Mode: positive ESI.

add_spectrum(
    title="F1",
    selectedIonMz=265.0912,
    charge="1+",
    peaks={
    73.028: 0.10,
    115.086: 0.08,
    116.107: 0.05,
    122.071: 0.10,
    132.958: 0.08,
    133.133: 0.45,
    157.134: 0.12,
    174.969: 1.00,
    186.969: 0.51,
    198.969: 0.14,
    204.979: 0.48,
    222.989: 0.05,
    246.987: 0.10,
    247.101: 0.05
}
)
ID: Best ion formula, uncertain: C10H17O8+. This ion alone may not settle the call. Much of the strong signal is not assigned to this ion. Observed at 1.7 min.

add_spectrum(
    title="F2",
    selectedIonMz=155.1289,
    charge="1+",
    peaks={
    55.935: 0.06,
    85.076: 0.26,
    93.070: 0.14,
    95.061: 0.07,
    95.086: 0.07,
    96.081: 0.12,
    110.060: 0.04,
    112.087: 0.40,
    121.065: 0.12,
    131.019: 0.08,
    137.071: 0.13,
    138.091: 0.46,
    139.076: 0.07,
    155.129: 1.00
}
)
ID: Likely formula C7H14N4 ([M+H]+, ion C7H15N4+). Observed at 1.7 min.

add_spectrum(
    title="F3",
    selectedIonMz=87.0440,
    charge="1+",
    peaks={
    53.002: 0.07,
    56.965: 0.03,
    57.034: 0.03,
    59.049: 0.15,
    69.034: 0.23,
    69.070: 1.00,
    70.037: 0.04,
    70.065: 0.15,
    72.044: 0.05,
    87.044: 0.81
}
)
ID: Losses from the precursor: H2O to 69.034, CO to 59.049. Fragments with one fitting formula: 69.034 C4H5O+, 59.049 C3H7O+. No confident formula. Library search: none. Observed at 1.7 min.

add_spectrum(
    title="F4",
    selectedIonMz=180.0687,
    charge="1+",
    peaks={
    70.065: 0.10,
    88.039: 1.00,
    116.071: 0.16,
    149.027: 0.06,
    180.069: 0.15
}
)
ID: [M+H]+ of C6H13NO3S, probably 2-(methylamino)-4-methylsulfinylbutanoic acid, CNC(CC[S+](C)[O-])C(=O)O. Likely class: Carboxylic acids and derivatives. (p = 0.74). Observed at 1.7 min.
Peak assignments: 180.069: C6H14NO3S+ (precursor); 149.027: C5H9O3S+ (CH5N lost); 116.071: C5H10NO2+ (CH4OS lost); 88.039: C3H6NO2+ (C3H8OS lost); 70.065: C4H8N+
Structure candidates for C6H13NO3S [M+H]+, most likely first: 2-(methylamino)-4-methylsulfinylbutanoic acid, CNC(CC[S+](C)[O-])C(=O)O 0.74; other 0.26

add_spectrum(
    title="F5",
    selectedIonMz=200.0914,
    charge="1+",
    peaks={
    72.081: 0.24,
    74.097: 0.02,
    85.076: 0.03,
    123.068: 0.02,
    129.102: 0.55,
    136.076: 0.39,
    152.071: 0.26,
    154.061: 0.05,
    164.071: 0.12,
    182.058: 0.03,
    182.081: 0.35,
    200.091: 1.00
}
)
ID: Ion formula C9H14NO4+; adduct and structure open. (p = 0.95). Observed at 1.7 min.
Peak assignments: 200.091: C9H14NO4+ (precursor); 182.081: C9H12NO3+ (H2O lost); 164.071: C9H10NO2+ (2 H2O lost); 152.071: C8H10NO2+ (CH4O2 lost); 136.076: C8H10NO+ (CH2O2 + H2O lost); 72.081: C4H10N+

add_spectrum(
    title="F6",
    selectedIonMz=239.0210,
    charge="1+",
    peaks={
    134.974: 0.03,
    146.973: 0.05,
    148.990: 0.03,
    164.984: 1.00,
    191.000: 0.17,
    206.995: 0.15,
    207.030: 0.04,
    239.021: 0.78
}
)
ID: Reads as iron adduct ion (FeC6H15O6+). (p = 0.93). Observed at 1.8 min.

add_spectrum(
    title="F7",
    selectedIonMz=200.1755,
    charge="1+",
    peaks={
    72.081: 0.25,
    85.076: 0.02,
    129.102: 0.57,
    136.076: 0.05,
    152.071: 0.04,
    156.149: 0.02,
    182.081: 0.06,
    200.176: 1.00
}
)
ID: Best ion formula, uncertain: C10H22N3O+. This spectrum alone may not be enough to confirm it. (p = 0.82). Observed at 1.8 min.
Peak assignments: 200.176: C10H22N3O+ (precursor); 129.102: C6H13N2O+ (C4H9N lost); 85.076: C4H9N2+; 72.081: C4H10N+

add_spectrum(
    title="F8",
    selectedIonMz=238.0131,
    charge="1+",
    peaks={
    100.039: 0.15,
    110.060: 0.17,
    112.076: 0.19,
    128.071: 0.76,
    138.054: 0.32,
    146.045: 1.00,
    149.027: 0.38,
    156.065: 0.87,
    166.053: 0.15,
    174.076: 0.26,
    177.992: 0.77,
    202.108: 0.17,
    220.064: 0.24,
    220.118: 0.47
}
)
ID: Reads as inorganic or metal-containing ion. A better scan would help confirm this. (p = 0.78). Observed at 1.8 min.

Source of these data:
Species: Homo sapiens
Sample metadata: material: stool; extract: wet; treatment: vegan diet; method: LC-MS/MS positive, data-dependent MS2 setting IE0
Study: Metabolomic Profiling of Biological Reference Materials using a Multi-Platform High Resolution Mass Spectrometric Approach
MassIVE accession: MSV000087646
